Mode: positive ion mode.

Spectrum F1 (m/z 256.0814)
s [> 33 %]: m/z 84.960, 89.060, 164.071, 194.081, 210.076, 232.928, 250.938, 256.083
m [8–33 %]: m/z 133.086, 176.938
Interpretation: Ion C11H14NO6+, likely [M+H]+ of C11H13NO6; structure open. Eluted at 1.1 min.

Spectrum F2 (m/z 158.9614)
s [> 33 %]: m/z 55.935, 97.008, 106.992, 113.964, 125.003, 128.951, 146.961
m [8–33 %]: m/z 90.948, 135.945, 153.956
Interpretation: Reads as inorganic or metal-containing ion. Eluted at 1.5 min.

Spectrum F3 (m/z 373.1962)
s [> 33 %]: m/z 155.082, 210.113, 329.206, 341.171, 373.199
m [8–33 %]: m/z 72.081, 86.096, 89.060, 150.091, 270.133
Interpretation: Best ion formula, uncertain: C17H29N2O7+. Another ion of the same compound would help confirm this. Eluted at 1.1 min.
Peak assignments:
373.199 precursor
341.171 C16H25N2O6+
329.206 C16H29N2O5+
270.133 C13H20NO5+
210.113 C11H16NO3+
155.082 C7H11N2O2+
150.091 C9H12NO+
89.060 C4H9O2+
86.096 C5H12N+
72.081 C4H10N+

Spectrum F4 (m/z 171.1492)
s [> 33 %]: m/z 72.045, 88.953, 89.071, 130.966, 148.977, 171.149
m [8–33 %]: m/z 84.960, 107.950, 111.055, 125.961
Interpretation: Best ion formula, uncertain: C9H19N2O+. Much of the strong signal is not assigned to this ion. Eluted at 1.6 min.

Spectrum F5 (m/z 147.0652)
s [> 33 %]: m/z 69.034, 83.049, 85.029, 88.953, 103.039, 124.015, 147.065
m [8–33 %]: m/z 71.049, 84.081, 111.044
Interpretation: Losses from the precursor: 2 H2O to 111.044, CH2O2 + H2O to 83.049. By mass alone: 103.039 C4H7O3+, 85.029 C4H5O2+, 84.081 C5H10N+, 83.049 C5H7O+, 71.049 C4H7O+, 69.034 C4H5O+. Commonly read as 84.081 (lysine or pipecolate immonium), though other structures fit. Eluted at 1.2 min.

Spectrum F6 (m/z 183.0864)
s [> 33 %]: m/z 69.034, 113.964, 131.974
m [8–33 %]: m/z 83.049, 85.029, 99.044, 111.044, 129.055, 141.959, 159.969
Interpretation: Ion formula C6H15O6+; adduct and structure open. Much of the strong signal is not assigned to this ion. Eluted at 1.7 min.

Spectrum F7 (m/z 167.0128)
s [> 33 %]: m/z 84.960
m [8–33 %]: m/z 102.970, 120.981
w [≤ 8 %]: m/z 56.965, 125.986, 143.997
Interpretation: Reads as inorganic or metal-containing ion. Eluted at 1.5 min.

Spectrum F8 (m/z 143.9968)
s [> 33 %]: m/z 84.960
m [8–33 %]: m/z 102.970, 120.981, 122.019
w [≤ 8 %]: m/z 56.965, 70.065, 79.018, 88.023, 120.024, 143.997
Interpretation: Reads as inorganic or metal-containing ion. Eluted at 1.4 min.

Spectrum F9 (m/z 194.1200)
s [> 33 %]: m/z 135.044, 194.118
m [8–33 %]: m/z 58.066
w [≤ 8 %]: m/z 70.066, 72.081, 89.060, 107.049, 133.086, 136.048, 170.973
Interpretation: Ion C11H16NO2+, likely [M+H]+ of C11H15NO2; structure open. Eluted at 1.5 min.
Ranked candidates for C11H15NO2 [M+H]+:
Butyl 4-aminobenzoate, CCCCOC(=O)c1ccc(N)cc1 (0.20)
pentyl pyridine-4-carboxylate, CCCCCOC(=O)c1ccncc1 (0.04)
other (0.76)
Peak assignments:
194.118 precursor
135.044 C8H7O2+
107.049 C7H7O+
72.081 C4H10N+
58.066 C3H8N+

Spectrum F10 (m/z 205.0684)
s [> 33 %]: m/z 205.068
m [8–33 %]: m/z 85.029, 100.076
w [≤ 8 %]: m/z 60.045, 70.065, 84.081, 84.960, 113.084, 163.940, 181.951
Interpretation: By mass alone: 84.081 C5H10N+, 70.065 C4H8N+, 60.045 C2H6NO+. Commonly read as 84.081 (lysine or pipecolate immonium), though other structures fit. Eluted at 1.6 min.

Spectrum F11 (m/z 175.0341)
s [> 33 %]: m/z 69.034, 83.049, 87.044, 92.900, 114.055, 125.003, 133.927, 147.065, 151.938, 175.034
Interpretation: Reads as inorganic or metal-containing ion. A better scan would help confirm this. Eluted at 1.3 min.

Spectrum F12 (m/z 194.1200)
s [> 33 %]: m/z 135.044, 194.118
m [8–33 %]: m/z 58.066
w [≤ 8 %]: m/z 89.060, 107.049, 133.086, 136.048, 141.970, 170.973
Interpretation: Ion C11H16NO2+, likely [M+H]+ of C11H15NO2; structure open. Eluted at 1.3 min.
Ranked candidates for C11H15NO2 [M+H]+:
Butyl 4-aminobenzoate, CCCCOC(=O)c1ccc(N)cc1 (0.20)
pentyl pyridine-4-carboxylate, CCCCCOC(=O)c1ccncc1 (0.04)
other (0.76)
Peak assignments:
194.118 precursor
135.044 C8H7O2+
107.049 C7H7O+
58.066 C3H8N+

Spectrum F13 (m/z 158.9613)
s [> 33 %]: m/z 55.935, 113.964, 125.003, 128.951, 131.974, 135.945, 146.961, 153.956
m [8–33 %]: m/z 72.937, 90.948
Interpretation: Reads as inorganic or metal-containing ion. Eluted at 1.2 min.

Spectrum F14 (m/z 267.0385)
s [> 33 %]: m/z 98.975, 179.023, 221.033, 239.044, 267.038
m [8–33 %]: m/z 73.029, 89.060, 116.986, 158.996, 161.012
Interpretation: Best ion formula, uncertain: C12H8N2NaO4+. Another ion of the same compound would help confirm this. Eluted at 1.4 min.

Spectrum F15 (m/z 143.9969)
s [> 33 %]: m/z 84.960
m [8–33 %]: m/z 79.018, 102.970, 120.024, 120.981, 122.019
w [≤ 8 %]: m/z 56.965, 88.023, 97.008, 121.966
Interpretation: Reads as inorganic or metal-containing ion. A better scan would help confirm this. Eluted at 1.7 min.

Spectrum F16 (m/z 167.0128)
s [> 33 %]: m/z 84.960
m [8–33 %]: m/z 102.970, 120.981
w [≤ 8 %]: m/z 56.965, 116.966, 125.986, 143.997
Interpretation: Reads as inorganic or metal-containing ion. Eluted at 1.1 min.

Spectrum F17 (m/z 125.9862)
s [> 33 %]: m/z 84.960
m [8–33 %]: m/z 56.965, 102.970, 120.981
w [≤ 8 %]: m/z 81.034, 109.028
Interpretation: Reads as calcium adduct ion (CaC3H4NO2+). Eluted at 1.5 min.

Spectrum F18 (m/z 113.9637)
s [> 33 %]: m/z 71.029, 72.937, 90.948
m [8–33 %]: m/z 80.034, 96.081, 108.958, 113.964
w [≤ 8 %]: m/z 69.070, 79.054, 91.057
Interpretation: Reads as iron adduct ion (FeC2H4NO+). Eluted at 1.4 min.

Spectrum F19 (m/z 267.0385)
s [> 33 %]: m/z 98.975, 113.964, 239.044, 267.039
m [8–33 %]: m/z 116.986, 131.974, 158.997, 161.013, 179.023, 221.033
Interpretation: Reads as metal adduct ion. Eluted at 1.2 min.

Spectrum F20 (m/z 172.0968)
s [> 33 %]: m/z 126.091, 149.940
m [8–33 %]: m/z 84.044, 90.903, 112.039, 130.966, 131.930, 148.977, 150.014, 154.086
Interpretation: Ion C8H14NO3+, likely [M+H]+ of C8H13NO3; structure open. Eluted at 1.3 min.
Ranked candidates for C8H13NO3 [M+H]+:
Levetiracetam acid, CCC(C(=O)O)N1CCCC1=O (0.19)
2-hexenoylglycine, CCCC=CC(=O)C(N)C(=O)O (0.03)
other (0.78)
Peak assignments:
154.086 C8H12NO2+
126.091 C7H12NO+
112.039 C5H6NO2+
84.044 C4H6NO+

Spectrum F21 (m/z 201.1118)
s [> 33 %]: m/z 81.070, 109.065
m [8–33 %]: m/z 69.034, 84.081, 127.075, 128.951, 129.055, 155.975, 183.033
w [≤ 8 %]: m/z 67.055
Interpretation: By mass alone: 129.055 C6H9O3+, 84.081 C5H10N+, 81.070 C6H9+, 69.034 C4H5O+, 67.055 C5H7+. Eluted at 1.3 min.

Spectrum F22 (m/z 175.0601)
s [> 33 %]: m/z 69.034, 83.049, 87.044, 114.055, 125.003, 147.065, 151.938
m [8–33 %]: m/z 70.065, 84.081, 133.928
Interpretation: Losses from the precursor: CO to 147.065. By mass alone: 114.055 C5H8NO2+, 87.044 C4H7O2+, 83.049 C5H7O+, 70.065 C4H8N+, 69.034 C4H5O+. Commonly read as 70.065 (proline immonium), though other structures fit. Eluted at 1.3 min.

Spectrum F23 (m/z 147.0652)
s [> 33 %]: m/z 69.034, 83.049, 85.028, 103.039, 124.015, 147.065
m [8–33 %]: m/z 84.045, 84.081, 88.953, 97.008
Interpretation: Losses from the precursor: CH2O2 + H2O to 83.049. By mass alone: 103.039 C4H7O3+, 85.028 C4H5O2+, 84.081 C5H10N+, 84.045 C4H6NO+, 83.049 C5H7O+, 69.034 C4H5O+. Commonly read as 84.081 (lysine or pipecolate immonium), 84.045 (glutamate or glutamine fragment), though other structures fit. Eluted at 1.5 min.

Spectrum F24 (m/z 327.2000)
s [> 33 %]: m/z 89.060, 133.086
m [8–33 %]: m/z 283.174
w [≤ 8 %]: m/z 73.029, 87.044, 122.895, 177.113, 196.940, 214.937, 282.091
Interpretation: Likely heptaethylene glycol, OCCOCCOCCOCCOCCOCCOCCO (C14H30O8, [M+H]+). Class: Organooxygen compounds. Eluted at 1.2 min.
Ranked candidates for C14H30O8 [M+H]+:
heptaethylene glycol, OCCOCCOCCOCCOCCOCCOCCO (0.74)
other (0.26)
Peak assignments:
283.174 C12H27O7+
177.113 C8H17O4+ from *CCOCCOCCOCCO
133.086 C6H13O3+ from *CCOCCOCCO
89.060 C4H9O2+ from *CCOCCO
87.044 C4H7O2+
73.029 C3H5O2+

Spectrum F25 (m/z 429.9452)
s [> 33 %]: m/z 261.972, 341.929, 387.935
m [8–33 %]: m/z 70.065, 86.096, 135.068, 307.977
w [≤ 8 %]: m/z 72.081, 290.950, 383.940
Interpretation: Reads as inorganic or metal-containing ion. Eluted at 1.5 min.

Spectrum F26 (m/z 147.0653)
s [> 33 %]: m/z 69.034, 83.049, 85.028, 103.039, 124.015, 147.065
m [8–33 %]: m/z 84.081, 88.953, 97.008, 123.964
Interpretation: Losses from the precursor: CH2O2 + H2O to 83.049. By mass alone: 103.039 C4H7O3+, 85.028 C4H5O2+, 84.081 C5H10N+, 83.049 C5H7O+, 69.034 C4H5O+. Commonly read as 84.081 (lysine or pipecolate immonium), though other structures fit. Eluted at 1.7 min.

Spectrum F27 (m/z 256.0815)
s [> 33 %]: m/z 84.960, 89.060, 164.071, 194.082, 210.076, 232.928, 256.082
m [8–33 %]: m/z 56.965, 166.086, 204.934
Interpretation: Ion C11H14NO6+, likely [M+H]+ of C11H13NO6; structure open. Eluted at 1.3 min.
Peak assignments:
256.082 precursor
210.076 C10H12NO4+
194.082 C10H12NO3+
166.086 C9H12NO2+
164.071 C9H10NO2+
89.060 C4H9O2+

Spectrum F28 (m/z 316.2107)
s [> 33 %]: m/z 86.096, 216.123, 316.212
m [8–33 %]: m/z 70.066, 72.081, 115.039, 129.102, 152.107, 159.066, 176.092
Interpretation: [M+H]+ of C16H29NO5; best candidate, uncertain: COC(=O)CCC(=O)OCCN1C(C)(C)CC(O)CC1(C)C. Eluted at 1.2 min.
Ranked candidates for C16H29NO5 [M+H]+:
COC(=O)CCC(=O)OCCN1C(C)(C)CC(O)CC1(C)C (0.55)
C=C(CC(=O)OC)OOCCN1C(C)(C)CC(O)CC1(C)C (0.04)
other (0.41)
Peak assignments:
316.212 precursor
216.123 C10H18NO4+
176.092 C7H14NO4+
159.066 C7H11O4+
152.107 C9H14NO+
115.039 C5H7O3+
86.096 C5H12N+
72.081 C4H10N+
70.066 C4H8N+

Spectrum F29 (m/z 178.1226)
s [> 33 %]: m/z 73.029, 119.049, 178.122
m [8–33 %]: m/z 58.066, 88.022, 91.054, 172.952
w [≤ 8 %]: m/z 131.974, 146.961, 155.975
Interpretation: Ion formula C11H16NO+; adduct and structure open. Eluted at 1.2 min.
Ranked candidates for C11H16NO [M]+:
trimethyl(phenacyl)azanium, C[N+](C)(C)CC(=O)c1ccccc1 (0.40)
(2-formylphenyl)methyl-trimethylazanium, C[N+](C)(C)Cc1ccccc1C=O (0.14)
(3-formylphenyl)methyl-trimethylazanium, C[N+](C)(C)Cc1cccc(C=O)c1 (0.10)
(4-formylphenyl)methyl-trimethylazanium, C[N+](C)(C)Cc1ccc(C=O)cc1 (0.03)
other (0.33)
Peak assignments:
178.122 precursor
119.049 C8H7O+
91.054 C7H7+
58.066 C3H8N+

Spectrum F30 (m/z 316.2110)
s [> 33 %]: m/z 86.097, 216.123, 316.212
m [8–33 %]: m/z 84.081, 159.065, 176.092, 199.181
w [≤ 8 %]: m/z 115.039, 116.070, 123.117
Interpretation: [M+H]+ of C16H29NO5; best candidate, uncertain: COC(=O)CCC(=O)OCCN1C(C)(C)CC(O)CC1(C)C. Eluted at 1.4 min.
Ranked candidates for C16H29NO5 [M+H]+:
COC(=O)CCC(=O)OCCN1C(C)(C)CC(O)CC1(C)C (0.62)
C=C(CC(=O)OC)OOCCN1C(C)(C)CC(O)CC1(C)C (0.06)
COC(=O)CCC(=O)OCCN1C(C)(C)CCC(O)C1(C)C (0.03)
other (0.29)
Peak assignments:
316.212 precursor
216.123 C10H18NO4+
176.092 C7H14NO4+
159.065 C7H11O4+
123.117 C9H15+
116.070 C5H10NO2+
115.039 C5H7O3+
86.097 C5H12N+
84.081 C5H10N+

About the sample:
Source given for the study: environmental samples
MS platform: Q Exactive
Preparation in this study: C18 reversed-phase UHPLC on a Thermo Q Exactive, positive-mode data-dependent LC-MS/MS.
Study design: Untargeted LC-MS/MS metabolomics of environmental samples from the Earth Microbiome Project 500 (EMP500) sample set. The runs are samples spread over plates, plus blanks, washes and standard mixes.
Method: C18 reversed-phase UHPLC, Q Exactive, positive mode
Dataset: EMP 500 Metabolomics
